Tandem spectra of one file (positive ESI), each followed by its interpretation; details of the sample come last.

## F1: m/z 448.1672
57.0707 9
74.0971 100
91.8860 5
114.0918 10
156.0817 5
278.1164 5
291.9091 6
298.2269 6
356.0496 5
Fragments with one fitting formula: 156.0817 C11H10N+, 114.0918 C6H12NO+, 74.0971 C4H12N+. It comes off at 9.7 min.

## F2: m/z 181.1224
57.0706 25 C4H9+ (C7H8O2 lost)
83.0860 36 C6H11+ (C5H6O2 lost)
93.0704 35 C7H9+ (C4H8O2 lost)
95.0860 27 C7H11+ (C4H6O2 lost)
97.0654 21 C6H9O+ (C5H8O lost)
107.0859 43 C8H11+ (C3H6O2 lost)
111.0810 20 C7H11O+ (C4H6O lost)
116.9723 79
121.1016 41 C9H13+ (C2H4O2 lost)
135.1169 76 C10H15+ (CH2O2 lost)
139.0754 22 C8H11O2+ (C3H6 lost)
139.9878 28
163.1118 19 C11H15O+ (H2O lost)
181.1224 100 precursor
Composition C11H17O2+; not identified further. It comes off at 9.9 min.

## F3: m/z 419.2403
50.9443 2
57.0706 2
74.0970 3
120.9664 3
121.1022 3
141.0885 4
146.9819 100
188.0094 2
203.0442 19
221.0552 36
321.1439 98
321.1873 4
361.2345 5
Composition C22H36NaO6+; not identified further. Another ion of the same compound would help confirm this. It comes off at 10.1 min.

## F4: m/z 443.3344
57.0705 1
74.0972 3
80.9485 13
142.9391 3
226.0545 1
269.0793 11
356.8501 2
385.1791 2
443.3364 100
Tentative composition C23H48NaO6+. Another ion of the same compound would help confirm this. It comes off at 10.6 min.

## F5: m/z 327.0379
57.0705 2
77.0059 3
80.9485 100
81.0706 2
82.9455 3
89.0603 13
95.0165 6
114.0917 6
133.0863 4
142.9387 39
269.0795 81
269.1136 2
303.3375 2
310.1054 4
Fragments with one fitting formula: 114.0917 C6H12NO+, 89.0603 C4H9O2+. It comes off at 10.6 min.

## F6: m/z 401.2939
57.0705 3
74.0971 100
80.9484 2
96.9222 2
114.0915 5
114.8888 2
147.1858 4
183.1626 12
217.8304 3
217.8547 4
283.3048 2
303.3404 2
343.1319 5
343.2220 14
Fragments with one fitting formula: 114.0915 C6H12NO+, 74.0971 C4H12N+. It comes off at 10.6 min.

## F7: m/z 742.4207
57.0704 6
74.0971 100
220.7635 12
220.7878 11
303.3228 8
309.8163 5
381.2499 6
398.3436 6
Fragments with one fitting formula: 74.0971 C4H12N+, 57.0704 C4H9+. It comes off at 10.8 min.

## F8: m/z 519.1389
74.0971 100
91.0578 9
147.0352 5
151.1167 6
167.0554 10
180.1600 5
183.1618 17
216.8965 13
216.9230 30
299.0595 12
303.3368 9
Likely siloxane background ion. This scan alone may not settle the call. It comes off at 10.9 min.

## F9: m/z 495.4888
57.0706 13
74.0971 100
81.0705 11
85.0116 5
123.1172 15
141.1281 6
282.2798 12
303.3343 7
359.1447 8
Tentative formulas, best first: C31H63N2O2+ (67% of fragment height). If right, neutral C31H62N2O2, [M+H]+. If C31H63N2O2+: fragment formulas: 282.2798 C18H36NO+, 141.1281 C9H17O+, 123.1172 C9H15+, 81.0705 C6H9+, 74.0971 C4H12N+, 57.0706 C4H9+. It comes off at 11.8 min.

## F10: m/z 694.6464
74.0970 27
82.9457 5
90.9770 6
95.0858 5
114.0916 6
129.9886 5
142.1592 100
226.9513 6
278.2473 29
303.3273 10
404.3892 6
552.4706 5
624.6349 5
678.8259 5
Tentative formulas, best first: C42H84N3O4+ (51% of fragment height). If right, neutral C42H83N3O4, [M+H]+. If C42H84N3O4+: fragment formulas: 404.3892 C27H50NO+, 142.1592 C9H20N+, 114.0916 C6H12NO+, 95.0858 C7H11+, 74.0970 C4H12N+. It comes off at 12.1 min.

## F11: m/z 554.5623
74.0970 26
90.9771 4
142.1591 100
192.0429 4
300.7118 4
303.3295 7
Fragments with one fitting formula: 142.1591 C9H20N+, 74.0970 C4H12N+. Tentative formulas, best first: C34H72N3O2+ (64% of fragment height). It comes off at 12.3 min.

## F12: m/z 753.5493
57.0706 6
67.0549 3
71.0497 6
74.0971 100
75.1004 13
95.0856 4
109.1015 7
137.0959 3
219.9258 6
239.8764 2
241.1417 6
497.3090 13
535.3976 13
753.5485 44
Fragments with one fitting formula: 109.1015 C8H13+, 74.0971 C4H12N+, 71.0497 C4H7O+. It comes off at 13.6 min.

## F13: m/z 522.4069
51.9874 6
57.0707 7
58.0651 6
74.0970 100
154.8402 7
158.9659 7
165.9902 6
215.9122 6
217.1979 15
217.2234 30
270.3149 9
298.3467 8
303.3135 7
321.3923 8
Fragments with one fitting formula: 74.0970 C4H12N+, 58.0651 C3H8N+. It comes off at 13.6 min.

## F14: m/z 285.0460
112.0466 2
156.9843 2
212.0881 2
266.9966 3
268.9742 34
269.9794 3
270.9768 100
Likely inorganic or metal-containing ion. It comes off at 15.8 min.

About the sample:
Source given for the study: environmental samples
Acquired on: Q Exactive HF
Study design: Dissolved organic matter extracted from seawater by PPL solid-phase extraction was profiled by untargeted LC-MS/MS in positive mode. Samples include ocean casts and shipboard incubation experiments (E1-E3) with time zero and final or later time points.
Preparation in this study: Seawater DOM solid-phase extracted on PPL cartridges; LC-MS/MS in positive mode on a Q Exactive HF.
Setting: incubation experiment E1
Method: LC-MS/MS positive mode, Q Exactive HF
Material: seawater dissolved organic matter
Extract: PPL solid-phase extraction
Project: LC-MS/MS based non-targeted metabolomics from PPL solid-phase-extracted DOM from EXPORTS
Keywords: DOM, LC-MS/MS
